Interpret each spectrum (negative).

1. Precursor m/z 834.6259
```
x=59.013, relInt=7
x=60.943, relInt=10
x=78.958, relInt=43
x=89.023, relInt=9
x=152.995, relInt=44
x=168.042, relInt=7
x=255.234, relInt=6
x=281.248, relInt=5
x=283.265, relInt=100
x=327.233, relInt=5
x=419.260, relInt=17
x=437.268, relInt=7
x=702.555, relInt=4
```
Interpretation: Ion formula C45H89NO10P-; adduct and structure open. Likely class: Glycerophospholipids. This scan alone may not settle the call. The spectrum may be mixed. Observed at 733 s.
Peak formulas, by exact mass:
  437.268 = C21H42O7P-
  419.260 = C28H35O3-
  327.233 = C15H36O5P-
  283.265 = C18H35O2-
  255.234 = C16H31O2-

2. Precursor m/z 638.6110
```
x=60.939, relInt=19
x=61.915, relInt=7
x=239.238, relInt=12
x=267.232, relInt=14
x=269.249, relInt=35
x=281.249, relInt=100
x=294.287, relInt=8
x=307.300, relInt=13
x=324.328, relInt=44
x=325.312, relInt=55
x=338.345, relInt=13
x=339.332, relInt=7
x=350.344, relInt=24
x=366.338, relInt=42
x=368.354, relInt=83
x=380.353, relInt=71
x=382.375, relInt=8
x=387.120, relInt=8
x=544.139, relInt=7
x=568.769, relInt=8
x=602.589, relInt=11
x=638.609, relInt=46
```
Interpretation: Tentatively the lipid Cer 40:0;O3 (C40H81NO4, [M-H]-). Observed at 736 s.
Peak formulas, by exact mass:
  638.609 = C40H80NO4- (precursor)
  602.589 = C40H76NO2- (loss of 2 H2O)
  368.354 = C23H46NO2-
  366.338 = C23H44NO2-
  350.344 = C23H44NO-
  338.345 = C22H44NO-
  325.312 = C21H41O2-
  324.328 = C21H42NO-
  281.249 = C18H33O2-
  269.249 = C17H33O2-
  239.238 = C16H31O-

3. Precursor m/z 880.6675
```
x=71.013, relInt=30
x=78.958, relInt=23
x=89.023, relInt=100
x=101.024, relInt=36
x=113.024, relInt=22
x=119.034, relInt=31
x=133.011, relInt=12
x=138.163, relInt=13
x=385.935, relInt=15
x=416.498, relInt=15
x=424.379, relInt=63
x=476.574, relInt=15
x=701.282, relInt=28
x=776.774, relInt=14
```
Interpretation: Tentative composition C48H95ClNO10-. This ion alone may not settle the call. Observed at 739 s.

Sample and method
Organism or sample type: Danio rerio
MS platform: Thermo Q Exactive HF-X Orbitrap
Material: muscle
Method: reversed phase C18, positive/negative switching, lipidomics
Time: 4 weeks
Genotype: tango2 mutant
Sample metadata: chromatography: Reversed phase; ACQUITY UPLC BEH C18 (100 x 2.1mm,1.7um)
Title: Lipidomics of Tango2 Deficient and Wildtype Zebrafish Muscle Tissue
